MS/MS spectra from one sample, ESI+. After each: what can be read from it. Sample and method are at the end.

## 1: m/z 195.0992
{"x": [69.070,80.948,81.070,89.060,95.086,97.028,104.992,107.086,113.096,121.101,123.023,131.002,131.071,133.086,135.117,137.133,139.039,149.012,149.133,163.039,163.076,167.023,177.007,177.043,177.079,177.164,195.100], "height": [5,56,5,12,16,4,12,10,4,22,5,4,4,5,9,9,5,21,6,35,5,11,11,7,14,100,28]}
Composition C9H16NaO3+; not identified further. Another ion of the same compound would help confirm this. Some main peaks are unassigned, so the spectrum may be mixed. Observed at 2.4 min.

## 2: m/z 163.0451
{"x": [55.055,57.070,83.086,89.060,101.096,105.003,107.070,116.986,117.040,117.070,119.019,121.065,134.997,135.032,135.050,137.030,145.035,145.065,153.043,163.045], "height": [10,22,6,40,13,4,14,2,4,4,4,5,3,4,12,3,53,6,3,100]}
Losses from the precursor: H2O to 145.035, CO to 135.050. By mass alone: 117.070 C9H9+. Observed at 2.4 min.

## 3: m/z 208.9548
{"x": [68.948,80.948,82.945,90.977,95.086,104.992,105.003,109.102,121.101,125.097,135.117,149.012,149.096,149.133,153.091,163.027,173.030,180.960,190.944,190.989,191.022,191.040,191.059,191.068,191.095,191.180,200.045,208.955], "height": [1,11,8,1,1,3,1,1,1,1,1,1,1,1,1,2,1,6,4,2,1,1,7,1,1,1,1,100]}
Losses from the precursor: H2O to 190.944, CO to 180.960. Observed at 2.4 min.

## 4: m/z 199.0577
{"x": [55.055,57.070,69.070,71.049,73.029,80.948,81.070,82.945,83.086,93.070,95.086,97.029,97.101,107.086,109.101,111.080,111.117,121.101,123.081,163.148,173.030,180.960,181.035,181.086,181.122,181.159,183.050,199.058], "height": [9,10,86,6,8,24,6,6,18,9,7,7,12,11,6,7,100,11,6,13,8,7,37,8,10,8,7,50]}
Tentative composition C7H12NaO5+. Observed at 2.4 min.

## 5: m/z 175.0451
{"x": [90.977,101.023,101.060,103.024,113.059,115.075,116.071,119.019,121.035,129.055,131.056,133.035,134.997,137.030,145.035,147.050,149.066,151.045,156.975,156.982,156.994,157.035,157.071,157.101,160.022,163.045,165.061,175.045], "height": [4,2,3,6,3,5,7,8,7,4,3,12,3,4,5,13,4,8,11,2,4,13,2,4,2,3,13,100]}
Losses from the precursor: H2O to 157.035, CO to 147.050, CH2O to 145.035, C2H2O to 133.035. Observed at 2.4 min.

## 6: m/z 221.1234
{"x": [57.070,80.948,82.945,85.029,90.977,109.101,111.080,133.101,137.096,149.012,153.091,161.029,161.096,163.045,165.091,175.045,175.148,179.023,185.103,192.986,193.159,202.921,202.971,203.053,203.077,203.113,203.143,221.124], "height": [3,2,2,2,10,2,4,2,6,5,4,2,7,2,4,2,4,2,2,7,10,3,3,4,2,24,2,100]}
Losses from the precursor: H2O to 203.113. Observed at 2.4 min.

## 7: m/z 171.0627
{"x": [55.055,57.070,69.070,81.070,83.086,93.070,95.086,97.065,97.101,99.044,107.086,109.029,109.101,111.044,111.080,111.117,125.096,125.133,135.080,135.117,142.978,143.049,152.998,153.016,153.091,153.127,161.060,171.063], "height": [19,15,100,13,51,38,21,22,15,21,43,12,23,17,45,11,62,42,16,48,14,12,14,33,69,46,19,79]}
Likely formula C6H12O4 ([M+Na]+, ion C6H12NaO4+). Observed at 2.4 min.

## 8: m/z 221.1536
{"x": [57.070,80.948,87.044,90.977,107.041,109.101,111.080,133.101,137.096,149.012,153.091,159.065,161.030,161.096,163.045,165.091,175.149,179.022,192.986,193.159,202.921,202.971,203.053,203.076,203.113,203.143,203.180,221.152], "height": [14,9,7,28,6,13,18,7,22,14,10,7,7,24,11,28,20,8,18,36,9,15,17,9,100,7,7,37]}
Likely formula C14H20O2 ([M+H]+, ion C14H21O2+). Observed at 2.4 min.

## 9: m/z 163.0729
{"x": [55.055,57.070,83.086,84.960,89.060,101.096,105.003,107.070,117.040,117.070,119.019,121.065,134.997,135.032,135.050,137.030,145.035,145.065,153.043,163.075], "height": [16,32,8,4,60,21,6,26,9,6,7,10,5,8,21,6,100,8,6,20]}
Tentative composition C10H11O2+. Observed at 2.4 min.

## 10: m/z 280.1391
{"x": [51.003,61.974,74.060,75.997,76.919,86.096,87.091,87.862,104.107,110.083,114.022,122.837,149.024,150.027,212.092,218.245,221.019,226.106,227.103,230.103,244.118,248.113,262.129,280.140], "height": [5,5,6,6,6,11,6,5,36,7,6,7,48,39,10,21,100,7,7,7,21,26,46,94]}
Tentative composition C11H22NO7+. Estimated probability 0.71. Observed at 2.4 min.
Fragment ions: 74.060 = C3H8NO+ | 86.096 = C5H12N+ | 104.107 = C5H14NO+ | 149.024 = C8H5O3+ | 212.092 = C10H14NO4+ (loss of CH8O3) | 230.103 = C10H16NO5+ (loss of CH6O2) | 244.118 = C11H18NO5+ (loss of 2 H2O) | 248.113 = C10H18NO6+ (loss of CH4O) | 262.129 = C11H20NO6+ (loss of H2O) | 280.140 = precursor

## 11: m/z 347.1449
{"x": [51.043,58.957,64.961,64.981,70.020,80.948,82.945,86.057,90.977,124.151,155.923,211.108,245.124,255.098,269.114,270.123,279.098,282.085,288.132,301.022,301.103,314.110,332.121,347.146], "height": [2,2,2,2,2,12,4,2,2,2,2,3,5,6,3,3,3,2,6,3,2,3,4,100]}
Tentative composition C14H23N2O8+. This scan alone may not settle the call. Observed at 2.4 min.

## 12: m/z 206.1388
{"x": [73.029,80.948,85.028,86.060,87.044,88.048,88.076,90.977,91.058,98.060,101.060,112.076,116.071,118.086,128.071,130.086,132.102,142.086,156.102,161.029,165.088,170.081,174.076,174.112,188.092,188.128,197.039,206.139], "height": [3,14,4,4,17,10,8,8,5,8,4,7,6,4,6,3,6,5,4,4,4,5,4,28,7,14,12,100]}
Likely formula C9H19NO4 ([M+H]+, ion C9H20NO4+). Estimated probability 0.83. Observed at 2.5 min.
Fragment ions: 73.029 = C3H5O2+ | 85.028 = C4H5O2+ | 86.060 = C4H8NO+ | 87.044 = C4H7O2+ | 88.076 = C4H10NO+ | 98.060 = C5H8NO+ | 101.060 = C5H9O2+ | 112.076 = C6H10NO+ (loss of C3H10O3) | 116.071 = C5H10NO2+ (loss of C4H10O2) | 118.086 = C5H12NO2+ (loss of C4H8O2) | 128.071 = C6H10NO2+ (loss of C3H10O2) | 130.086 = C6H12NO2+ (loss of C3H8O2) | 132.102 = C6H14NO2+ (loss of C3H6O2) | 142.086 = C7H12NO2+ (loss of C2H8O2) | 156.102 = C8H14NO2+ (loss of CH6O2) | 174.112 = C8H16NO3+ (loss of CH4O) | 188.128 = C9H18NO3+ (loss of H2O) | 206.139 = precursor

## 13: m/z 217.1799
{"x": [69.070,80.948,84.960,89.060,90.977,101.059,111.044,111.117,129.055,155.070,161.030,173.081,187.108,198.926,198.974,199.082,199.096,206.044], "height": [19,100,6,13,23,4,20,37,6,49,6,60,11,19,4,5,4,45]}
Tentative composition C12H25O3+. Observed at 2.5 min.

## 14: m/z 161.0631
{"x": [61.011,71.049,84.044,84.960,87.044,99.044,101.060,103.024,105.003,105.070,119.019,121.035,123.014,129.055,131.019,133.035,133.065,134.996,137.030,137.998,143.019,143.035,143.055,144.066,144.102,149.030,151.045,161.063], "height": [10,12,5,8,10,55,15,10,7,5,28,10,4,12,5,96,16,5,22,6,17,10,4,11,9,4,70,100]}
Tentative composition C7H13O2S+. The call may need more than this one scan. Observed at 2.5 min.

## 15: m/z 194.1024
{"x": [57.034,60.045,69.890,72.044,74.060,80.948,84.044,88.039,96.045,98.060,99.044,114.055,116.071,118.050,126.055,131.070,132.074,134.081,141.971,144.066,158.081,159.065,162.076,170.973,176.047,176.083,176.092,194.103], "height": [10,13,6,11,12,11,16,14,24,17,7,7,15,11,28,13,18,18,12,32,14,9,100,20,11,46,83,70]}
Losses from the precursor: H2O to 176.092, CH4O to 162.076, 2 H2O to 158.081, C2H4O2 to 134.081. By mass alone: 162.076 C6H12NO4+, 134.081 C5H12NO3+, 131.070 C6H11O3+, 118.050 C4H8NO3+, 116.071 C5H10NO2+, 88.039 C3H6NO2+, 74.060 C3H8NO+, 72.044 C3H6NO+, 60.045 C2H6NO+, 57.034 C3H5O+. Observed at 2.5 min.

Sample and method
Source given for the study: environmental samples
Run details: material: algae extract 5% in marine DOM; method: laboratory 24; extract: PPL solid-phase extraction
Project: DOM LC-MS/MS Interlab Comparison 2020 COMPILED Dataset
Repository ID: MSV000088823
